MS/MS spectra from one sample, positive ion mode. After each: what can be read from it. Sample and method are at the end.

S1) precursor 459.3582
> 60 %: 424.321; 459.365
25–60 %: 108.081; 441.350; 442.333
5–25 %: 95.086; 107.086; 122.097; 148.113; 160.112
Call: Losses from the precursor: NH3 to 442.333, H2O + NH3 to 424.321. Small ions: 160.112 C11H14N+, 148.113 C10H14N+, 122.097 C8H12N+, 108.081 C7H10N+, 107.086 C8H11+, 95.086 C7H11+. Formula: undetermined. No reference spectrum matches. Observed at 259 s.

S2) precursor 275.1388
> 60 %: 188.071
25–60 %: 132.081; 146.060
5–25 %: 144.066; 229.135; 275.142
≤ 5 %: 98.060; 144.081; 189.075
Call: [M+H]+ of C15H18N2O3; a weak lead is 3-(1H-indol-3-yl)-2-(2-methylpropanamido)propanoic acid, CC(C)C(=O)NC(Cc1c[nH]c2ccccc12)C(=O)O or something close to it. (p = 0.52). Observed at 112 s.
Annotated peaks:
m/z 132.081 C9H10N+ (C6H9NO3 lost)
m/z 144.066 C6H10NO3+ (C9H9N lost)
m/z 146.060 C9H8NO+ (C6H11NO2 lost)
m/z 188.071 C11H10NO2+ (C4H9NO lost)
m/z 275.142 precursor

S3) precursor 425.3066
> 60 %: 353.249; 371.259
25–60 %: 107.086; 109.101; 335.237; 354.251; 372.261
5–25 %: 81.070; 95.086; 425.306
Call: C24H42NO5+; most likely C24H38O5 as [M+NH4]+. No structure assigned. The selected precursor is its M+1 isotope peak. (p = 0.72). Observed at 255 s.

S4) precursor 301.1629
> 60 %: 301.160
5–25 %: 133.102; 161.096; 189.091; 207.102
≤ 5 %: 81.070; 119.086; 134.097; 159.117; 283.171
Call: Small ions: 159.117 C12H15+, 134.097 C9H12N+, 133.102 C10H13+, 119.086 C9H11+, 81.070 C6H9+. Formula: undetermined. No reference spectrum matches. Observed at 183 s.

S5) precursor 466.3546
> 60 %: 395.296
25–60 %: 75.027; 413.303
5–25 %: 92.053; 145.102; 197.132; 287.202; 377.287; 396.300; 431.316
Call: C27H48NO5+; most likely C27H44O5 as [M+NH4]+. No structure assigned. A better scan would help confirm this. (p = 0.84). Observed at 330 s.
Annotated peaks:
m/z 145.102 C11H13+
m/z 395.296 C27H39O2+ (H9NO3 lost)
m/z 431.316 C27H43O4+ (H2O + NH3 lost)
Chance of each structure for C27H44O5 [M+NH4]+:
3alpha,12alpha-Dihydroxy-7-oxo-5beta-cholestan-26-oic acid, CC(CCCC(C)C1CCC2C3C(=O)CC4CC(O)CCC4(C)C3CC(O)C12C)C(=O)O 0.13
CC1(C)CCC(C(C)(O)C2CCC3(O)C4=CCC5CC(O)C(O)CC5(C)C4CCC23C)O1 0.03
not listed 0.84

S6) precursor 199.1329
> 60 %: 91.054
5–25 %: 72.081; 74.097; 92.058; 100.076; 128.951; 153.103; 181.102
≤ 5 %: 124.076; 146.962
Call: Best ion formula, uncertain: C11H19O3+. (p = 0.60). Observed at 167 s.
Annotated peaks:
m/z 91.054 C7H7+ (C4H12O3 lost)

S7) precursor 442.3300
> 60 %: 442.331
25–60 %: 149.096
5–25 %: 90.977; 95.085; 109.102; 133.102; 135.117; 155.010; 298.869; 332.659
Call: Small ions: 135.117 C10H15+, 133.102 C10H13+, 109.102 C8H13+, 95.085 C7H11+. Formula candidates: C21H49NO6P+ 0.46; C28H44NO3+ 0.16. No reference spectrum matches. Observed at 357 s.

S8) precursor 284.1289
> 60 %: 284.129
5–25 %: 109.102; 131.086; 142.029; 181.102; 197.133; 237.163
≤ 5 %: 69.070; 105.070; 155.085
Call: C12H23NNaO3S+; most likely C12H23NO3S as [M+Na]+. No structure assigned. Another ion of the same compound would help confirm this. (p = 0.91). Observed at 252 s.
Annotated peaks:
m/z 69.070 C5H9+
m/z 105.070 C8H9+ (C4H14NNaO3S lost)
m/z 109.102 C8H13+ (C4H10NNaO3S lost)
m/z 131.086 C10H11+ (C2H12NNaO3S lost)
m/z 155.085 C12H11+ (H12NNaO3S lost)
m/z 181.102 C9H18NaS+ (C3H5NO3 lost)
m/z 197.133 C10H22NaS+ (C2HNO3 lost)
m/z 284.129 precursor

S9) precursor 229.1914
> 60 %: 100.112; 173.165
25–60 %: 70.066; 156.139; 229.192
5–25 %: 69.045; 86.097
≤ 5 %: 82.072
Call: [M+H]+ of C12H24N2O2, probably N-[6-(propanoylamino)hexyl]propanamide, CCC(=O)NCCCCCCNC(=O)CC. Likely class: Carboxylic acids and derivatives. (p = 0.72). Observed at 163 s.
Annotated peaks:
m/z 69.045 C3H5N2+ (C9H20O2 lost)
m/z 70.066 C4H8N+ (C8H17NO2 lost)
m/z 86.097 C5H12N+ (C7H13NO2 lost)
m/z 100.112 C6H14N+ (C6H11NO2 lost)
m/z 156.139 C9H18NO+ (*CCCCCCNC(=O)CC)
m/z 173.165 C9H21N2O+ (*NCCCCCCNC(=O)CC)
m/z 229.192 precursor
Chance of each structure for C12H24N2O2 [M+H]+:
N-[6-(propanoylamino)hexyl]propanamide, CCC(=O)NCCCCCCNC(=O)CC 0.72
not listed 0.28

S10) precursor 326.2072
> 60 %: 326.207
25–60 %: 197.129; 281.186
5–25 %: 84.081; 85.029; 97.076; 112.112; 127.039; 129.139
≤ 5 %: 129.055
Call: Best ion formula, uncertain: C16H28N3O4+. (p = 0.53). Observed at 25 s.
Annotated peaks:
m/z 84.081 C5H10N+
m/z 85.029 C4H5O2+
m/z 97.076 C5H9N2+
m/z 112.112 C7H14N+
m/z 127.039 C6H7O3+ (C10H21N3O lost)
m/z 129.055 C6H9O3+ (C10H19N3O lost)
m/z 129.139 C7H17N2+ (C9H11NO4 lost)
m/z 197.129 C10H17N2O2+ (C6H11NO2 lost)
m/z 281.186 C15H25N2O3+ (CH3NO lost)
m/z 326.207 precursor

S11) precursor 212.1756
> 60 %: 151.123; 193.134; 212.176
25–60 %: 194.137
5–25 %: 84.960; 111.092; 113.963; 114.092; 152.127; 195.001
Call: Best ion formula, uncertain: C11H22N3O+. Another ion of the same compound would help confirm this. Observed at 64 s.

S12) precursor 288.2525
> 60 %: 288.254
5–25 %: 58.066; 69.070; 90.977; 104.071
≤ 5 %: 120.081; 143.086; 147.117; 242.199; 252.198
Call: Best ion formula, uncertain: C16H34NO3+. (p = 0.55). Observed at 219 s.
Annotated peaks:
m/z 58.066 C3H8N+
m/z 69.070 C5H9+
m/z 104.071 C4H10NO2+ (C12H24O lost)
m/z 120.081 C8H10N+ (C8H24O3 lost)
m/z 147.117 C11H15+ (C5H19NO3 lost)
m/z 288.254 precursor

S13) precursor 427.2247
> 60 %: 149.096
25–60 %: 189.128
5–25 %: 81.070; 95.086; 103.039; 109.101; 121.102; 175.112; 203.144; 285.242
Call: Best ion formula, uncertain: C24H36KO4+. Another ion of the same compound would help confirm this. (p = 0.70). Observed at 333 s.
Annotated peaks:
m/z 81.070 C6H9+
m/z 95.086 C7H11+
m/z 103.039 C4H7O3+
m/z 109.101 C8H13+
m/z 121.102 C9H13+
m/z 149.096 C10H13O+
m/z 175.112 C12H15O+
m/z 189.128 C13H17O+
m/z 203.144 C14H19O+
m/z 285.242 C17H33O3+ (C7H3KO lost)

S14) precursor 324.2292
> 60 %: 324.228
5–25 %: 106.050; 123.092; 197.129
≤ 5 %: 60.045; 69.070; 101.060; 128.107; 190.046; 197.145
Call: Small ions: 128.107 C7H14NO+, 123.092 C7H11N2+, 106.050 C3H8NO3+, 101.060 C5H9O2+, 69.070 C5H9+, 60.045 C2H6NO+. Formula candidates: C17H30N3O3+ 0.19. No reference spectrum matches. Observed at 134 s.

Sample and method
Species: Rattus norvegicus
MS platform: Q Exactive
Study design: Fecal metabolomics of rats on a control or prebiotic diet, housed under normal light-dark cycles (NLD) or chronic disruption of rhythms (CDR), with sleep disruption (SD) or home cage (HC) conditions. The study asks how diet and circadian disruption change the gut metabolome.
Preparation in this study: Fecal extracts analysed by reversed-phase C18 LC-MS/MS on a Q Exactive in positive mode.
Treatment: prebiotic diet
Material: feces
Setting: normal light-dark cycle
Project: ONR Primary - Rat - fecal
Keywords: ONR, Stool, metabolomics, sleep, GNPS
MassIVE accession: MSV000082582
